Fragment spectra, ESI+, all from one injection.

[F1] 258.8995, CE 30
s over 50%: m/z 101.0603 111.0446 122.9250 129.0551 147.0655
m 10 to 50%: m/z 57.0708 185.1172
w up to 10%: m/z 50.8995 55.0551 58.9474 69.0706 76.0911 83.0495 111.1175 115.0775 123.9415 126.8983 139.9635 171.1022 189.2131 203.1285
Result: No annotation. The spectrum may be mixed. Retention time: 35.8 min.

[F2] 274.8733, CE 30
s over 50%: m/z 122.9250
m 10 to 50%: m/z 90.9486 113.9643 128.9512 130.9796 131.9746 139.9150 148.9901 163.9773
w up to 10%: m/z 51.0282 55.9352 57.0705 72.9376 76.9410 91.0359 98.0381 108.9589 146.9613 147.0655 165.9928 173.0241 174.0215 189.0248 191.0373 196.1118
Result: Reads as inorganic or metal-containing ion. Confidence 0.80. Retention time: 35.7 min.

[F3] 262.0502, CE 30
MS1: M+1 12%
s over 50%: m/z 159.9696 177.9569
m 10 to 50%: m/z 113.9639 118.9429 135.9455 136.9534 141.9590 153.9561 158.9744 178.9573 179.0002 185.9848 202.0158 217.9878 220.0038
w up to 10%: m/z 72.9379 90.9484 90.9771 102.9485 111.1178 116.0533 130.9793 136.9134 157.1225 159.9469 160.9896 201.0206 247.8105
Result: Reads as inorganic or metal-containing ion. Confidence 0.80. Retention time: 35.8 min.

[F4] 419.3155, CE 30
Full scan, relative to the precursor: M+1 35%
s over 50%: m/z 71.0862 [C5H11+] 149.0240 [C8H5O3+]
m 10 to 50%: m/z 57.0709 [C4H9+] 62.0035 85.1021 [C6H13+] 141.1310 251.1283 [C14H19O4+] 277.2039 380.7129 398.7650
Result: Likely formula C26H42O4 ([M+H]+, ion C26H43O4+). Likely class: Benzene and substituted derivatives. Confidence 0.94. Retention time: 35.9 min.
Chance of each structure for C26H42O4 [M+H]+: Diisononyl phthalate, CC(C)CCCCCCOC(=O)c1ccccc1C(=O)OCCCCCCC(C)C 30%; Bis(3,5,5-trimethylhexyl) phthalate, CC(CCOC(=O)c1ccccc1C(=O)OCCC(C)CC(C)(C)C)CC(C)(C)C 5%; bis(2,4-dimethylheptyl) benzene-1,2-dicarboxylate, CCCC(C)CC(C)COC(=O)c1ccccc1C(=O)OCC(C)CC(C)CCC 3%; not listed 62%

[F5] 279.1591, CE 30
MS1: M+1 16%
s over 50%: m/z 149.0237 [C8H5O3+]
w up to 10%: m/z 57.0708 [C4H9+] 135.9456 150.0270 153.9561 160.9900 167.0343 179.0004 191.0704 209.0813 [C11H13O4+ (C5H10 lost)]
Result: [M+H]+ of C16H22O4; a weak lead is Dibutyl phthalate, CCCCOC(=O)c1ccccc1C(=O)OCCCC or something close to it. Likely class: Benzene and substituted derivatives. Confidence 0.55. Retention time: 35.7 min.
Chance of each structure for C16H22O4 [M+H]+: Dibutyl phthalate, CCCCOC(=O)c1ccccc1C(=O)OCCCC 55%; Diisobutyl phthalate, CC(C)COC(=O)c1ccccc1C(=O)OCC(C)C 11%; not listed 34%

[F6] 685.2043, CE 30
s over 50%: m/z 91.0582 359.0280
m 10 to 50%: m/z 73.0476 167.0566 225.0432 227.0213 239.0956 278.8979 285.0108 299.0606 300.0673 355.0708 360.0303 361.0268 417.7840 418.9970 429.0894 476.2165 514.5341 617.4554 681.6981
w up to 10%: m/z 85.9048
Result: Reads as siloxane background ion. Confidence 0.95. The spectrum may be mixed. Retention time: 35.6 min.

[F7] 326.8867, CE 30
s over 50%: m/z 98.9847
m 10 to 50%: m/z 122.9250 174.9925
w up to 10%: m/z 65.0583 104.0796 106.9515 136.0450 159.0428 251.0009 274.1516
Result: Reads as inorganic or metal-containing ion. Confidence 0.80. The spectrum may be mixed. Retention time: 36.1 min.

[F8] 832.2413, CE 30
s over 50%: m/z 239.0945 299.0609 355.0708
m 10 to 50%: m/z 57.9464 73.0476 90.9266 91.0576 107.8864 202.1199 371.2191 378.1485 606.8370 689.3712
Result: Reads as siloxane background ion. This scan alone may not settle the call. Confidence 0.93. Retention time: 35.7 min.

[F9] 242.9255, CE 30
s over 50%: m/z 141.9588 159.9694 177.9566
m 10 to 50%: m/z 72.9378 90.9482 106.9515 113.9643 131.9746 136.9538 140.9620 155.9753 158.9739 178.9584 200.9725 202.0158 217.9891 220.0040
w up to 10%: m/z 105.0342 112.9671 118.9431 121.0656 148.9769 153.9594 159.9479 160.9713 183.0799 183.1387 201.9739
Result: Reads as inorganic or metal-containing ion. Confidence 0.80. The spectrum may be mixed. Retention time: 36.1 min.

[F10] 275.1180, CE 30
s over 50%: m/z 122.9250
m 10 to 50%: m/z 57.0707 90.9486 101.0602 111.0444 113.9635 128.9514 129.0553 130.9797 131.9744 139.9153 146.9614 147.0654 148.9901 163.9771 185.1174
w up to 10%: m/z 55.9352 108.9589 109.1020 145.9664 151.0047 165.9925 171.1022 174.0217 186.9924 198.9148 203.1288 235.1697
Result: Reads as iron adduct ion (FeC12H24N2Na+). Confidence 0.88. The spectrum may be mixed. Retention time: 36.1 min.

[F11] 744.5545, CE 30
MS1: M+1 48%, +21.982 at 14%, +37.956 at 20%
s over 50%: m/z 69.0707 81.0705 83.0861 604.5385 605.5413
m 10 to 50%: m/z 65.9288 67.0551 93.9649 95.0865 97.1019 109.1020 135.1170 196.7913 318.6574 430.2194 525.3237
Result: Tentative composition C41H79NO8P+. Retention time: 35.5 min.

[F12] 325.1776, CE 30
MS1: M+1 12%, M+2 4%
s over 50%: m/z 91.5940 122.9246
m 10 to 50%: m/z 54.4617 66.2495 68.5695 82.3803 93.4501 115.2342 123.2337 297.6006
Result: Ion formula C16H30KO4+; adduct and structure open. This ion alone may not settle the call. Much of the strong signal is not assigned to this ion. Retention time: 36.0 min.

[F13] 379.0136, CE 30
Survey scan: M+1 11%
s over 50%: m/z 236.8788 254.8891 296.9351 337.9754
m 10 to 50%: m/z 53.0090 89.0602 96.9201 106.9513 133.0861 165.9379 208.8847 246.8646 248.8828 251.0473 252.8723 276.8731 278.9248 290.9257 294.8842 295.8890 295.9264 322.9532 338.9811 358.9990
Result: Reads as inorganic or metal-containing ion. Confidence 0.80. Retention time: 35.4 min.

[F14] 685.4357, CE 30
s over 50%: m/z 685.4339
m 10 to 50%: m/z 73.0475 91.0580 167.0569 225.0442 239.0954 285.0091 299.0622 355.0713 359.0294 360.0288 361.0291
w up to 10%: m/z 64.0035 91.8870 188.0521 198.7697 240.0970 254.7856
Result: Reads as siloxane background ion. Confidence 0.95. The spectrum may be mixed. Retention time: 35.5 min.

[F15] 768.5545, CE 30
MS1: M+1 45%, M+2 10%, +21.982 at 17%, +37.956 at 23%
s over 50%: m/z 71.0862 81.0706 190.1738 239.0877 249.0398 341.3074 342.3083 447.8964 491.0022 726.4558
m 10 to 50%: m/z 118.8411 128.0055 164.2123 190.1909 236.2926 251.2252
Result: Tentative composition C43H79NO8P+. Much of the strong signal is not assigned to this ion. Retention time: 35.7 min.

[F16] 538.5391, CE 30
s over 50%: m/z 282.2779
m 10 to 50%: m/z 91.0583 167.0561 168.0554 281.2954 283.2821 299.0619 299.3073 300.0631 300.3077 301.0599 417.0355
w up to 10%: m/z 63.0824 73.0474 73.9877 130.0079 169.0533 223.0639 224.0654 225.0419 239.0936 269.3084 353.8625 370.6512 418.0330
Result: Ion formula C34H69N2O2+; adduct and structure open. The selected precursor is its M+1 isotope peak. The spectrum may be mixed. Retention time: 35.7 min.

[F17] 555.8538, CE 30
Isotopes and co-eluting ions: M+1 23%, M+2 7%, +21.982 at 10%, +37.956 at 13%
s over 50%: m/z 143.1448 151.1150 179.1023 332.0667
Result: Reads as inorganic or metal-containing ion. This scan alone may not settle the call. Confidence 0.78. Retention time: 35.6 min.

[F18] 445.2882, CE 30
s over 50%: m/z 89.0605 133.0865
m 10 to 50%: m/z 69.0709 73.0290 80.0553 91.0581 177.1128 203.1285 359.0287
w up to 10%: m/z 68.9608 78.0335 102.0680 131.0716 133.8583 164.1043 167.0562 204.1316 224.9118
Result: Not annotated. Retention time: 35.5 min.

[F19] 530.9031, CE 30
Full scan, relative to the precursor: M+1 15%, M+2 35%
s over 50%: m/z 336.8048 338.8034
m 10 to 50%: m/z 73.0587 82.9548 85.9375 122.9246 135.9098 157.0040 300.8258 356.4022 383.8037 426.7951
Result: Reads as inorganic or metal-containing ion. Confidence 0.65. Retention time: 35.4 min.

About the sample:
Source given for the study: Reticulitermes speratus
Instrument: Q Exactive
Sample metadata: isolate: KF_MT548; organism: Reticulitermes speratus; tissue: King food
